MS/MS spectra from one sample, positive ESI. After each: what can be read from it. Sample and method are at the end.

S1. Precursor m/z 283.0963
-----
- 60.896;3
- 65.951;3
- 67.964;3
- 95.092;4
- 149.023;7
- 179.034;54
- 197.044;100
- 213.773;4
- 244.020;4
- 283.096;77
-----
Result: Ion C17H15O4+, likely [M+H]+ of C17H14O4; structure open. RT 9.2 min.

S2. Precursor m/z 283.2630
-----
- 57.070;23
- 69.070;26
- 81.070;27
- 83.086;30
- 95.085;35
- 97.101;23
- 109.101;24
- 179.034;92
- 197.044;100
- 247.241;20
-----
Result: The ion is C18H35O2+. RT 8.4 min.
Annotated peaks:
57.070 C4H9+
69.070 C5H9+
81.070 C6H9+
83.086 C6H11+
95.085 C7H11+
97.101 C7H13+
109.101 C8H13+

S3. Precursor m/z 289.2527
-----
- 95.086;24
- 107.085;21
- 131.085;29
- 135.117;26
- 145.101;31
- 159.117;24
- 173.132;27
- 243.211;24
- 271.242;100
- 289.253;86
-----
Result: Ion C20H33O+, likely [M+H-H2O]+ of C20H34O2; structure open. RT 8.2 min.
Annotated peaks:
95.086 C7H11+
107.085 C8H11+
131.085 C10H11+
135.117 C10H15+
145.101 C11H13+
159.117 C12H15+
173.132 C13H17+
243.211 C18H27+ loss of C2H6O
271.242 C20H31+ loss of H2O
289.253 C20H33O+ (precursor)

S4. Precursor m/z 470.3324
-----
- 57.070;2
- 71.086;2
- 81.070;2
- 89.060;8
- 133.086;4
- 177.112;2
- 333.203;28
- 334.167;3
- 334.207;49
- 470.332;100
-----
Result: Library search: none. No formula scored well. Fragments with one fitting formula: 133.086 C6H13O3+, 89.060 C4H9O2+. Possible markers: 89.060 (polyethylene glycol unit). RT 8.4 min.

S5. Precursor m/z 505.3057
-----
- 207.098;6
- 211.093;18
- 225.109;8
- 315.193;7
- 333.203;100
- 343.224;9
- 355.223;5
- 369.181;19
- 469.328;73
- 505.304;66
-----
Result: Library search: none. No formula scored well. Precursor loses HCl to 469.328. RT 8.6 min.

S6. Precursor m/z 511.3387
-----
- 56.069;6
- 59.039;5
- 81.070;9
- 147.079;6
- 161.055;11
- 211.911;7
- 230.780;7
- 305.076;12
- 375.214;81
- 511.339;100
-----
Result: Best ion formula, uncertain: C30H48NaO5+. RT 8.4 min.
Annotated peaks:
81.070 C6H9+
147.079 C8H12NaO+
375.214 C20H32NaO5+
511.339 C30H48NaO5+ (precursor)

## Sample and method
Source given for the study: environmental samples
MS platform: Q Exactive
Study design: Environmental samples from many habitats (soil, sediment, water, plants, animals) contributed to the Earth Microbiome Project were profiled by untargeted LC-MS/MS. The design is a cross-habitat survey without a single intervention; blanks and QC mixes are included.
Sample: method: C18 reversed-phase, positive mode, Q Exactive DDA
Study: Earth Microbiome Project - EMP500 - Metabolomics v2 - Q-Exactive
